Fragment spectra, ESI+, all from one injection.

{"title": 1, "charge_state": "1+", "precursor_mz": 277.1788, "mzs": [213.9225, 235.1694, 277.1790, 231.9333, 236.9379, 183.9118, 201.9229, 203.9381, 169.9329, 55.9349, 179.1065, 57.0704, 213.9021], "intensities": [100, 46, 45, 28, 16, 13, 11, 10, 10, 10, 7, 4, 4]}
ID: Best ion formula, uncertain: C17H25O3+. This spectrum alone may not be enough to confirm it. Some main peaks are unassigned, so the spectrum may be mixed. Observed at 7.9 min.

{"title": 2, "charge_state": "1+", "precursor_mz": 478.3290, "mzs": [478.3283, 86.0964, 163.0156, 124.9999, 419.2553, 71.0732, 184.0735, 181.0260, 81.0701, 91.9254, 405.8701, 142.9995, 147.9787], "intensities": [100, 82, 26, 21, 10, 8, 7, 6, 6, 5, 5, 4, 4], "ann": ["C24H49NO6P+ (precursor)", "C5H12N+", "C5H8O4P+", "C2H6O4P+", "C21H40O6P+ (loss of C3H9N)", "", "C5H15NO4P+", "C5H10O5P+", "C6H9+", "", "", "", "C3H3NO4P+"]}
ID: Likely the lipid LPC 16:0 (C24H50NO7P, [M+H-H2O]+). Confidence 0.80. Observed at 8.1 min.

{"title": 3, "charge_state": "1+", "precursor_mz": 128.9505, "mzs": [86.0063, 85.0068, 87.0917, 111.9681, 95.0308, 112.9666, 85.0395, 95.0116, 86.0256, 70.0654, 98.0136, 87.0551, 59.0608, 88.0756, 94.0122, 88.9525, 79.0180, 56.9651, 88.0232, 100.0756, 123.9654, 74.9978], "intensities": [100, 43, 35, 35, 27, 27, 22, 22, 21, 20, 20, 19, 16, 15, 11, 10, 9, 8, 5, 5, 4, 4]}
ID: No annotation. Observed at 8.1 min.

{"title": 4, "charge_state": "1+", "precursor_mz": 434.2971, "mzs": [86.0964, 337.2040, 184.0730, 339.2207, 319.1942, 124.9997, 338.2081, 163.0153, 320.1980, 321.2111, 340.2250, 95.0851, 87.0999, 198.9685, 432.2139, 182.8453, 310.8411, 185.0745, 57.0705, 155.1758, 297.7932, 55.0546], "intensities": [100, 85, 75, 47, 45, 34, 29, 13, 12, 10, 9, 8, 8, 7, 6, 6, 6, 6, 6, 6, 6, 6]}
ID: No annotation. Observed at 8.2 min.

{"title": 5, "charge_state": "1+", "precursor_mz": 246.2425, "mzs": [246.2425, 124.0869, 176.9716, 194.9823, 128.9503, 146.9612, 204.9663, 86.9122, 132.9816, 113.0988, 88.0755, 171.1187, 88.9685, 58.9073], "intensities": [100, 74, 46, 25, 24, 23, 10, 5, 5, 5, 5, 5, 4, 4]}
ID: Best ion formula, uncertain: C14H32NO2+. This scan alone may not settle the call. Observed at 8.3 min.

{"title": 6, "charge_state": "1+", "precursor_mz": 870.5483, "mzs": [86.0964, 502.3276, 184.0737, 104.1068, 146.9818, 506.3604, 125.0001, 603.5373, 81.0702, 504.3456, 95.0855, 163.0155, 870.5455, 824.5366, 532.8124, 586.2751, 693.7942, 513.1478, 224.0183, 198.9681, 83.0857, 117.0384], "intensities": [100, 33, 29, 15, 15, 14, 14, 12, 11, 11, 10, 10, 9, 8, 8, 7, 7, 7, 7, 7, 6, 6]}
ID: No confident match or formula. Observed at 8.3 min.

{"title": 7, "charge_state": "1+", "precursor_mz": 768.5494, "mzs": [184.0732, 627.5345, 341.3050, 71.0857, 95.0854, 81.0699, 57.0703, 67.0545, 91.0543, 85.1012, 628.5389, 86.0965, 119.0854, 105.0697, 203.1798, 93.0697, 109.1009, 69.0701, 79.0542, 83.0856, 97.1013, 107.0853], "intensities": [100, 68, 59, 29, 28, 27, 26, 19, 19, 16, 15, 15, 13, 13, 12, 11, 11, 10, 9, 9, 8, 8], "ann": ["C5H15NO4P+", "C41H71O4+", "C21H41O3+", "C5H11+", "C7H11+", "C6H9+", "C4H9+", "C5H7+", "C7H7+", "C6H13+", "", "C5H12N+", "C9H11+", "C8H9+", "C15H23+", "C7H9+", "C8H13+", "C5H9+", "C6H7+", "C6H11+", "C7H13+", "C8H11+"]}
ID: Best ion formula, uncertain: C43H79NO8P+. Likely class: Glycerophospholipids. Confidence 0.74. Observed at 8.3 min.

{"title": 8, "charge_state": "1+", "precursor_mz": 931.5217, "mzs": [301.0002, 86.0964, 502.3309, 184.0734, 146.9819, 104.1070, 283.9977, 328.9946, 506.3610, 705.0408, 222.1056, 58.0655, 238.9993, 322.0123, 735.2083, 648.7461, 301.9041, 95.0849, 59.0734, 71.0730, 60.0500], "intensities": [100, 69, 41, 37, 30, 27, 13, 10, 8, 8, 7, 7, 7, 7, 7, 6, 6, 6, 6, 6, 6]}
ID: Not annotated. Observed at 8.3 min.

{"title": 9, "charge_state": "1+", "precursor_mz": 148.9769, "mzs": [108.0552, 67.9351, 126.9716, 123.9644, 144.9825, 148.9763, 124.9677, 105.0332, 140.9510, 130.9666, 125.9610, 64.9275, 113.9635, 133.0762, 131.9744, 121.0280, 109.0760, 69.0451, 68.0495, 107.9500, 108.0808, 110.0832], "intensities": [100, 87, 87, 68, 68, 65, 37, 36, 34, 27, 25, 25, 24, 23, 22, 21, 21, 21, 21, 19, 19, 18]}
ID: Likely inorganic or metal-containing ion. Confidence 0.80. Observed at 8.4 min.

{"title": 10, "charge_state": "1+", "precursor_mz": 560.3794, "mzs": [103.0389, 87.0441, 131.0703, 71.0857, 89.0598, 121.0647, 85.1011, 247.2058, 165.0913, 291.2315, 285.1683, 175.0958, 235.1191, 133.0852, 203.0697, 276.7015, 56.0308], "intensities": [100, 72, 38, 26, 25, 14, 12, 12, 11, 11, 11, 9, 8, 8, 6, 6, 6], "ann": ["C4H7O3+", "C4H7O2+", "C6H11O3+", "C5H11+", "C4H9O2+", "C8H9O+", "C6H13+", "C17H27O+", "C10H13O2+", "C19H31O2+", "C15H25O5+", "C8H15O4+", "", "C6H13O3+", "C12H11O3+", "", ""]}
ID: [M+NH4]+ of C29H50O9; a weak lead is CCCCCCCCCc1ccc(OCCOCCOCCOCCOCCOCCOCC(=O)O)cc1 or something close to it. Confidence 0.52. Observed at 8.4 min.
Structure candidates for C29H50O9 [M+NH4]+, most likely first: CCCCCCCCCc1ccc(OCCOCCOCCOCCOCCOCCOCC(=O)O)cc1 (36%); CCC(C)CCC(CC)c1ccc(OCCOCCOCCOCCOCCOCCOCC(=O)O)cc1 (8%); not listed (56%)

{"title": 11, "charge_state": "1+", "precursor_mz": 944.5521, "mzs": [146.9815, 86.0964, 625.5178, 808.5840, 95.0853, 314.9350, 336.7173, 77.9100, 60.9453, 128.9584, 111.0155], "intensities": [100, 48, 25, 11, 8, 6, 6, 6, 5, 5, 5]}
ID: Not annotated. Observed at 8.5 min.

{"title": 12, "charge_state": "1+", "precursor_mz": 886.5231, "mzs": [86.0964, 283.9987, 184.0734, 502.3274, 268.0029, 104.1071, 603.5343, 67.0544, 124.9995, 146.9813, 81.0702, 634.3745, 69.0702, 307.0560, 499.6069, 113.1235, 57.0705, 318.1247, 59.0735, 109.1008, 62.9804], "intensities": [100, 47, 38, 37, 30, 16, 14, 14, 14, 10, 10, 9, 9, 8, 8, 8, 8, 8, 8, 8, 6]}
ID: Unknown. Observed at 8.6 min.

{"title": 13, "charge_state": "1+", "precursor_mz": 776.5582, "mzs": [184.0733, 385.2744, 86.0963, 185.0765, 392.2920, 95.0855, 93.0700, 79.0544, 81.0702, 91.0541, 67.0545, 124.9999, 69.0704], "intensities": [100, 24, 16, 8, 8, 8, 8, 7, 7, 6, 4, 4, 3], "ann": ["C5H15NO4P+", "C25H37O3+", "C5H12N+", "", "C20H43NO4P+", "C7H11+", "C7H9+", "C6H7+", "C6H9+", "C7H7+", "C5H7+", "", ""]}
ID: Best ion formula, uncertain: C45H79NO7P+. Likely class: Glycerophospholipids. Confidence 0.85. Observed at 8.7 min.

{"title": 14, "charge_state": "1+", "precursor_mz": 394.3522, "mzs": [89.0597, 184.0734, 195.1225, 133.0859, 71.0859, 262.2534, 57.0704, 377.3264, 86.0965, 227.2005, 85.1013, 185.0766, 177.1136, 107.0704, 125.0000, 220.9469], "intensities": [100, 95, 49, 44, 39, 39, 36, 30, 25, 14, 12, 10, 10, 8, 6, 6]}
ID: Precursor loses NH3 to 377.3264. Observed at 8.8 min.

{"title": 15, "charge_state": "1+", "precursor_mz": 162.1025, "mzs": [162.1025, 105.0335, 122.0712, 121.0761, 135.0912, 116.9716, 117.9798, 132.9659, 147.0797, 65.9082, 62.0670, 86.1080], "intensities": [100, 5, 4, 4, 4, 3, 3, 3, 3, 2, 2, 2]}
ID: Composition C9H12N3+; not identified further. This scan alone may not settle the call. Observed at 8.9 min.

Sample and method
Species: Homo sapiens
Instrument: Q Exactive
Run details: dose: dilution factor 125; material: serum (NIST SRM 1950); method: Luna 1.6 um C18 PS; extract: 80% ethanol
Title: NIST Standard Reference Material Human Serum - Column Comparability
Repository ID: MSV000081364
